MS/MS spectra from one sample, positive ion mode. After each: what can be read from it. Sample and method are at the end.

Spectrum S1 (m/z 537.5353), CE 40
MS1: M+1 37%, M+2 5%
{57.071, 33}
{69.071, 14}
{71.086, 18}
{95.086, 14}
{144.101, 12}
{281.295, 300} C18H37N2+
{282.278, 999} C18H36NO+
{299.271, 15}
{299.305, 264} C18H39N2O+
{537.535, 96} C34H69N2O2+ (precursor)
Identity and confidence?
Tentatively N-[2-(hexadecanoylamino)ethyl]hexadecanamide, CCCCCCCCCCCCCCCC(=O)NCCNC(=O)CCCCCCCCCCCCCCC or a related isomer (C34H68N2O2, [M+H]+). Likely class: Fatty Acyls. Confidence 0.51. Observed at 10.0 min.
Candidates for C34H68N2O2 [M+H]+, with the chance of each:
  47% N-[2-(hexadecanoylamino)ethyl]hexadecanamide, CCCCCCCCCCCCCCCC(=O)NCCNC(=O)CCCCCCCCCCCCCCC
  4% 2-hexyl-N-[2-(2-hexyldecanoylamino)ethyl]decanamide, CCCCCCCCC(CCCCCC)C(=O)NCCNC(=O)C(CCCCCC)CCCCCCCC
  49% something else

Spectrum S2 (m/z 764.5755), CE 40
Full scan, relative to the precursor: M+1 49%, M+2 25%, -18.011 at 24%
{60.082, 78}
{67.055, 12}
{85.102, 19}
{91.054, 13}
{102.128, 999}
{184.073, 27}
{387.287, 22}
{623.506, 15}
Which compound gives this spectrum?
Fragments with one fitting formula: 102.128 C6H16N+, 60.082 C3H10N+. Observed at 10.0 min.

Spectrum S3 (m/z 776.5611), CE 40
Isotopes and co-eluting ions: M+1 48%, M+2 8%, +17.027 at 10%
{67.055, 175} C5H7+
{79.055, 157} C6H7+
{81.071, 113} C6H9+
{86.097, 305} C5H12N+
{91.055, 179} C7H7+
{125.000, 229} C2H6O4P+
{184.073, 999} C5H15NO4P+
{185.077, 238}
{385.273, 687}
{392.291, 187}
Which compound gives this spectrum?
Best ion formula, uncertain: C45H79NO7P+. Likely class: Glycerophospholipids. Confidence 0.85. Observed at 10.0 min.

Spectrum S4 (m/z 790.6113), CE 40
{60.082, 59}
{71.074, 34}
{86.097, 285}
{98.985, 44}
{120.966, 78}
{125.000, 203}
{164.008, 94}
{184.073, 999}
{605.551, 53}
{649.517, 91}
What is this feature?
Fragments with one fitting formula: 86.097 C5H12N+, 60.082 C3H10N+. The spectrum may be mixed. Observed at 10.0 min.

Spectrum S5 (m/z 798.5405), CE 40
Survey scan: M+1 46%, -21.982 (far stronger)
{67.055, 87} C5H7+
{86.097, 304} C5H12N+
{120.966, 192}
{125.000, 232}
{164.008, 203} C2H8NNaO4P+
{184.073, 999}
{185.077, 178}
{657.521, 71}
{755.497, 210} C43H73NaO7P+ (loss of C2H5N)
{798.533, 154}
Annotation?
Best ion formula, uncertain: C45H78NNaO7P+. Likely class: Glycerophospholipids. Another ion of the same compound would help confirm this. Confidence 0.83. Observed at 10.1 min.

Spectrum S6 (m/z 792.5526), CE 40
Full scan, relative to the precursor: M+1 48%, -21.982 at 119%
{57.071, 96} C4H9+
{67.055, 132} C5H7+
{79.055, 116} C6H7+
{86.097, 292} C5H12N+
{91.055, 168} C7H7+
{95.086, 96} C7H11+
{125.000, 197} C2H6O4P+
{184.073, 999} C5H15NO4P+
{185.076, 94}
{651.534, 629}
What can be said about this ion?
Best ion formula, uncertain: C45H79NO8P+. Likely class: Glycerophospholipids. Confidence 0.85. Observed at 10.2 min.

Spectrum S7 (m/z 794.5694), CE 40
{60.082, 55} C3H10N+
{67.055, 15}
{71.074, 37}
{86.097, 290} C5H12N+
{91.055, 17}
{98.984, 38}
{104.107, 20}
{125.000, 203} C2H6O4P+
{184.073, 999} C5H15NO4P+
{653.548, 72}
Best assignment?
Best ion formula, uncertain: C45H81NO8P+. Confidence 0.62. The spectrum may be mixed. Observed at 10.2 min.

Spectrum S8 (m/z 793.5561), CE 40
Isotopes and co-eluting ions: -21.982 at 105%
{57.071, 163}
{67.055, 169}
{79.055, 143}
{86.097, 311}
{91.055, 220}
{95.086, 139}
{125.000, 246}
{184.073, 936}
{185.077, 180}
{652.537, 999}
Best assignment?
Best ion formula, uncertain: C45H79NO8P+. Likely class: Glycerophospholipids. What was isolated is the M+1 isotope of that ion. Confidence 0.83. Observed at 10.2 min.

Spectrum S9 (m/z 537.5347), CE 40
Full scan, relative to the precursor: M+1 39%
{57.071, 23}
{71.086, 21}
{174.034, 12}
{281.294, 287}
{282.278, 999} C18H36NO+
{299.305, 261} C18H39N2O+
{350.253, 11}
{358.702, 11}
{467.235, 11}
{537.534, 113} C34H69N2O2+ (precursor)
Annotation?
Tentatively N-[2-(hexadecanoylamino)ethyl]hexadecanamide, CCCCCCCCCCCCCCCC(=O)NCCNC(=O)CCCCCCCCCCCCCCC or a related isomer (C34H68N2O2, [M+H]+). Likely class: Fatty Acyls. Confidence 0.51. Observed at 10.3 min.
Candidates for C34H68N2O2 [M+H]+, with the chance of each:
  47% N-[2-(hexadecanoylamino)ethyl]hexadecanamide, CCCCCCCCCCCCCCCC(=O)NCCNC(=O)CCCCCCCCCCCCCCC
  4% 2-hexyl-N-[2-(2-hexyldecanoylamino)ethyl]decanamide, CCCCCCCCC(CCCCCC)C(=O)NCCNC(=O)C(CCCCCC)CCCCCCCC
  49% something else

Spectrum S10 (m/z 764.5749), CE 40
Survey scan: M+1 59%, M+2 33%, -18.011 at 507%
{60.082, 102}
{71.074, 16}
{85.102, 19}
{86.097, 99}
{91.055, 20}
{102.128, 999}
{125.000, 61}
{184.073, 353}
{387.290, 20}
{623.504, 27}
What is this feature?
Fragments with one fitting formula: 102.128 C6H16N+, 86.097 C5H12N+, 60.082 C3H10N+. Observed at 10.3 min.

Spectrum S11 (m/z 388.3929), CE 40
{58.066, 312} C3H8N+
{88.113, 126} C5H14N+
{89.060, 102}
{91.055, 862} C7H7+
{102.128, 64} C6H16N+
{119.086, 308} C9H11+
{133.086, 65}
{296.331, 205} C20H42N+ (loss of C7H8)
{371.226, 39}
{388.393, 999} C27H50N+ (precursor)
Annotation?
Likely N-Benzyldimethylstearyl ammonium, CCCCCCCCCCCCCCCCCC[N+](C)(C)Cc1ccccc1 or a close isomer (C27H50N, [M]+). Likely class: Benzene and substituted derivatives. Confidence 0.80. The spectrum may be mixed. Observed at 10.3 min.
Candidates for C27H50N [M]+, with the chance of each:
  80% N-Benzyldimethylstearyl ammonium, CCCCCCCCCCCCCCCCCC[N+](C)(C)Cc1ccccc1
  12% hexadecyl-dimethyl-(1-phenylpropan-2-yl)azanium, CCCCCCCCCCCCCCCC[N+](C)(C)C(C)Cc1ccccc1
  8% something else

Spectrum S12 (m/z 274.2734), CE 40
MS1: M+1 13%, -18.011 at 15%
{57.071, 35} C4H9+
{70.066, 69} C4H8N+
{74.015, 24}
{88.076, 123} C4H10NO+
{106.087, 76} C4H12NO2+
{274.274, 999} C16H36NO2+ (precursor)
What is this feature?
Tentatively Lauryldiethanolamine, CCCCCCCCCCCCN(CCO)CCO or a related isomer (C16H35NO2, [M+H]+). Confidence 0.52. Observed at 10.4 min.
Candidates, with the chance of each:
  30% Palmitic acid, CCCCCCCCCCCCCCCC(=O)O as [M+NH4]+
  30% Lauryldiethanolamine, CCCCCCCCCCCCN(CCO)CCO as [M+H]+
  40% something else

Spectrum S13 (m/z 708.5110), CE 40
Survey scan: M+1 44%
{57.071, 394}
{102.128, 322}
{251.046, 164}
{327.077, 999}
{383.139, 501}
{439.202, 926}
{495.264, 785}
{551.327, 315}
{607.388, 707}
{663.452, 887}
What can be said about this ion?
Fragments with one fitting formula: 102.128 C6H16N+, 57.071 C4H9+. Observed at 10.4 min.

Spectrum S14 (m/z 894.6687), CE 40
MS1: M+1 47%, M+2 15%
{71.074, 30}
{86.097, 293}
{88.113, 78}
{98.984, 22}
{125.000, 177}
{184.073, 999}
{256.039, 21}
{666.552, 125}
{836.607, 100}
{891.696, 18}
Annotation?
Fragments with one fitting formula: 88.113 C5H14N+, 86.097 C5H12N+. Observed at 10.4 min.

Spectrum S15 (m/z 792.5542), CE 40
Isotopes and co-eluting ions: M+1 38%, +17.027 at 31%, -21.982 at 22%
{57.071, 141} C4H9+
{67.055, 175} C5H7+
{79.055, 144} C6H7+
{81.070, 141} C6H9+
{86.097, 318} C5H12N+
{91.055, 178} C7H7+
{95.086, 122} C7H11+
{125.000, 207} C2H6O4P+
{184.073, 999} C5H15NO4P+
{651.533, 763}
What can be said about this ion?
Best ion formula, uncertain: C45H79NO8P+. Confidence 0.85. Observed at 10.5 min.

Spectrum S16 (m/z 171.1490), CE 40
{55.055, 51} C4H7+
{72.045, 84} C3H6NO+ (loss of C6H13N)
{72.081, 89} C4H10N+ (loss of C5H9NO)
{83.086, 20}
{89.071, 67} C3H9N2O+ (loss of C6H10)
{100.112, 999} C6H14N+ (loss of C3H5NO)
{128.143, 50} C8H18N+ (loss of HNCO)
{142.146, 15}
{171.149, 99} C9H19N2O+ (precursor)
Identity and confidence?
Likely formula C9H18N2O ([M+H]+, ion C9H19N2O+). Confidence 0.87. The spectrum may be mixed. Observed at 10.5 min.
Candidates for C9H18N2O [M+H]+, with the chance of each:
  21% 2-amino-N-cyclohexylpropanamide, CC(N)C(=O)NC1CCCCC1
  79% something else

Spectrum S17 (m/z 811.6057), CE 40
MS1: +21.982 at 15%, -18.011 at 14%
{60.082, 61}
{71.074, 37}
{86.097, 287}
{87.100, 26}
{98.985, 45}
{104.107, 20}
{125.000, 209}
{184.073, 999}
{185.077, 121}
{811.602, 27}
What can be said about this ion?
Probably PC 38:4, C46H84NO8P, as [M+H]+. What was isolated is the M+1 isotope of that ion. Confidence 0.81. Observed at 10.5 min.

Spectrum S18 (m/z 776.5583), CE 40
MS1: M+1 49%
{67.055, 237} C5H7+
{79.055, 268} C6H7+
{81.070, 147} C6H9+
{91.055, 276} C7H7+
{93.070, 195} C7H9+
{95.086, 105} C7H11+
{105.070, 128} C8H9+
{294.315, 107}
{385.273, 999}
{392.291, 273} C20H43NO4P+
Which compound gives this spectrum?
Best ion formula, uncertain: C45H79NO7P+. Likely class: Glycerophospholipids. Confidence 0.85. Observed at 10.6 min.

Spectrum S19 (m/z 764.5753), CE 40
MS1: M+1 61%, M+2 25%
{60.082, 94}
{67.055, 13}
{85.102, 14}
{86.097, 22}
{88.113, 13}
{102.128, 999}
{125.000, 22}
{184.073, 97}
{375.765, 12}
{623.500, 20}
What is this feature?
Fragments with one fitting formula: 102.128 C6H16N+, 60.082 C3H10N+. Observed at 10.6 min.

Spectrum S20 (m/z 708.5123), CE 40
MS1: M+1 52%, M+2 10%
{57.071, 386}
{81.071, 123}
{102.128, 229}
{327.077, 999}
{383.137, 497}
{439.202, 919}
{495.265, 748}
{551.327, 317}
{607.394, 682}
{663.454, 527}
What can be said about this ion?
Fragments with one fitting formula: 102.128 C6H16N+, 81.071 C6H9+, 57.071 C4H9+. Observed at 10.7 min.

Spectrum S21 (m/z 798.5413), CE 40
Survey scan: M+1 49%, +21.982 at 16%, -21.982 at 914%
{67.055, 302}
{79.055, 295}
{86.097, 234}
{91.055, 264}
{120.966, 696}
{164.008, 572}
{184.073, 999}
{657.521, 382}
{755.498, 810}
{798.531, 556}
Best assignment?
Fragments with one fitting formula: 91.055 C7H7+, 86.097 C5H12N+, 79.055 C6H7+, 67.055 C5H7+. Often a marker: 91.055 (benzyl or tropylium); isomers are possible. Observed at 10.7 min.

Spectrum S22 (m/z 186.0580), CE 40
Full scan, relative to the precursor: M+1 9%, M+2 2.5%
{59.941, 33}
{70.066, 27} C4H8N+
{72.081, 35} C4H10N+
{84.960, 26}
{93.058, 121} C6H7N+•
{106.065, 288} C7H8N+ (loss of CH4O2S)
{115.954, 67}
{133.964, 35}
{168.047, 82}
{186.058, 999} C8H12NO2S+ (precursor)
Annotation?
Best ion formula, uncertain: C8H12NO2S+. The call may need more than this one scan. Confidence 0.72. Observed at 10.7 min.

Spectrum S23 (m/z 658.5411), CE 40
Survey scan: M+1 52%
{57.071, 273} C4H9+
{67.055, 164} C5H7+
{81.070, 207} C6H9+
{83.086, 113} C6H11+
{89.060, 124}
{91.054, 179} C7H7+
{95.086, 189} C7H11+
{131.085, 148} C10H11+
{313.273, 999}
{385.274, 160} C25H37O3+
Identity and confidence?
Composition C41H72NO5+; not identified further. Likely class: Glycerolipids. Confidence 1.00. Observed at 10.7 min.

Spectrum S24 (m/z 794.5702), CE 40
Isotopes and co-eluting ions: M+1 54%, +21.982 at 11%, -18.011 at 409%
{57.071, 168} C4H9+
{67.055, 167} C5H7+
{79.055, 142} C6H7+
{81.070, 176} C6H9+
{86.097, 320} C5H12N+
{91.055, 270} C7H7+
{95.086, 152} C7H11+
{125.000, 209} C2H6O4P+
{184.073, 957} C5H15NO4P+
{653.549, 999}
What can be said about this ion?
Composition C45H81NO8P+; not identified further. Confidence 1.00. Observed at 10.8 min.

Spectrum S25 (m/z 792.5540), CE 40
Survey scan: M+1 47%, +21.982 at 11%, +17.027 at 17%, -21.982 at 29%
{57.071, 157} C4H9+
{67.055, 181} C5H7+
{79.055, 131} C6H7+
{81.070, 126} C6H9+
{86.097, 339} C5H12N+
{91.055, 188} C7H7+
{95.086, 122} C7H11+
{125.000, 204} C2H6O4P+
{184.073, 999} C5H15NO4P+
{651.534, 798}
Annotation?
Best ion formula, uncertain: C45H79NO8P+. Likely class: Glycerophospholipids. Confidence 0.85. Observed at 10.8 min.

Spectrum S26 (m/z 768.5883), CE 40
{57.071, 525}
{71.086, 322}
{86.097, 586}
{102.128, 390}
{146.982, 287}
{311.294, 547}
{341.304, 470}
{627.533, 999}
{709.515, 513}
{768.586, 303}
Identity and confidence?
Mass differences fit C3H9N to 709.515. Fragments with one fitting formula: 102.128 C6H16N+, 86.097 C5H12N+, 71.086 C5H11+, 57.071 C4H9+. The spectrum may be mixed. Observed at 10.8 min.

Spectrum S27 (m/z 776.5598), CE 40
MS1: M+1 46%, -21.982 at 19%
{67.055, 235} C5H7+
{79.055, 239} C6H7+
{81.070, 145} C6H9+
{91.055, 266} C7H7+
{93.070, 192} C7H9+
{105.070, 130} C8H9+
{184.073, 148} C5H15NO4P+
{294.315, 101}
{385.273, 999}
{392.292, 261} C20H43NO4P+
What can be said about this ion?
Best ion formula, uncertain: C45H79NO7P+. Likely class: Glycerophospholipids. Confidence 0.85. Observed at 10.8 min.

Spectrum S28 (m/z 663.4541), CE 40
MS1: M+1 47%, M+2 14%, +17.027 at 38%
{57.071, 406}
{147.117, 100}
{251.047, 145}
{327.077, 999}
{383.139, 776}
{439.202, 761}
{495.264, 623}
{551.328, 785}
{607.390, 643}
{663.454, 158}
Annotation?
Fragments with one fitting formula: 147.117 C11H15+, 57.071 C4H9+. Observed at 10.9 min.

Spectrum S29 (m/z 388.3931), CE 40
{58.066, 259} C3H8N+
{60.082, 51} C3H10N+
{88.113, 155} C5H14N+
{89.060, 112}
{91.055, 715} C7H7+
{119.086, 232} C9H11+
{133.086, 47}
{296.331, 117} C20H42N+ (loss of C7H8)
{371.226, 45}
{388.393, 999} C27H50N+ (precursor)
What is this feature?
Likely N-Benzyldimethylstearyl ammonium, CCCCCCCCCCCCCCCCCC[N+](C)(C)Cc1ccccc1 or a close isomer (C27H50N, [M]+). Likely class: Benzene and substituted derivatives. Confidence 0.80. The spectrum may be mixed. Observed at 10.9 min.
Candidates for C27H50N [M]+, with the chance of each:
  80% N-Benzyldimethylstearyl ammonium, CCCCCCCCCCCCCCCCCC[N+](C)(C)Cc1ccccc1
  12% hexadecyl-dimethyl-(1-phenylpropan-2-yl)azanium, CCCCCCCCCCCCCCCC[N+](C)(C)C(C)Cc1ccccc1
  8% something else

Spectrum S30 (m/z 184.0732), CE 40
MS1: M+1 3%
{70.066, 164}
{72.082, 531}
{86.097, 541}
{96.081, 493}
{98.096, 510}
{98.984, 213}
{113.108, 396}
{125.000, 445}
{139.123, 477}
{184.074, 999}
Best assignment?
Composition C5H15NO4P+; not identified further. Possibly formed in the source. Observed at 11.0 min.

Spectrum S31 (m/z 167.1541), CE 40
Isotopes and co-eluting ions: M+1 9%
{70.066, 18} C4H8N+ (loss of C6H11N)
{84.960, 45}
{98.060, 15}
{98.097, 22} C6H12N+ (loss of C4H7N)
{125.071, 64}
{125.107, 43} C7H13N2+ (loss of C3H6)
{126.128, 21} C8H16N+ (loss of C2H3N)
{138.115, 21}
{139.123, 60} C8H15N2+ (loss of C2H4)
{167.154, 999} C10H19N2+ (precursor)
Which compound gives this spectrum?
Composition C10H19N2+; not identified further. Confidence 0.99. Observed at 11.0 min.

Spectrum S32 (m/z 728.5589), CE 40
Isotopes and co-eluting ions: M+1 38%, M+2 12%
{55.055, 179} C4H7+
{67.055, 127} C5H7+
{69.071, 182} C5H9+
{81.071, 269} C6H9+
{83.086, 120} C6H11+
{95.086, 139} C7H11+
{337.273, 148} C21H37O3+
{339.288, 999}
{390.276, 209} C20H41NO4P+
{587.533, 95}
Best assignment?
Composition C41H79NO7P+; not identified further. Likely class: Glycerophospholipids. Confidence 1.00. Observed at 11.1 min.

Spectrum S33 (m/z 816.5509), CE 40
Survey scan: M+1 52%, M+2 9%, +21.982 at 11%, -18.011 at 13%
{57.071, 127} C4H9+
{86.097, 268} C5H12N+
{91.055, 207} C7H7+
{95.086, 101} C7H11+
{120.966, 608}
{125.000, 206}
{164.008, 572} C6H5NaO4+•
{184.073, 999}
{675.528, 680}
{773.502, 237} C42H73NNaO8P+•
Identity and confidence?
Best ion formula, uncertain: C45H80NNaO8P+. Confidence 0.52. Observed at 11.1 min.

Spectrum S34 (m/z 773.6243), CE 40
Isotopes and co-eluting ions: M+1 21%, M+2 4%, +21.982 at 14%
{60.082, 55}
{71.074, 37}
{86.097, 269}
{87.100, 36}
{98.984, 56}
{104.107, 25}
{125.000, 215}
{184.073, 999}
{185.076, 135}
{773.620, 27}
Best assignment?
[M+H]+ of PC O-36:2, C44H86NO7P. What was isolated is the M+1 isotope of that ion. Confidence 0.91. Observed at 11.1 min.

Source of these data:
Sample origin: Mus musculus
Instrument: Thermo Q Exactive Plus Orbitrap
Genotype: Fgf21 floxed control (wild type)
Method: positive ion mode, reversed phase C18
Time: 3 days post-surgery
Treatment: transverse aortic constriction
Material: heart
Sample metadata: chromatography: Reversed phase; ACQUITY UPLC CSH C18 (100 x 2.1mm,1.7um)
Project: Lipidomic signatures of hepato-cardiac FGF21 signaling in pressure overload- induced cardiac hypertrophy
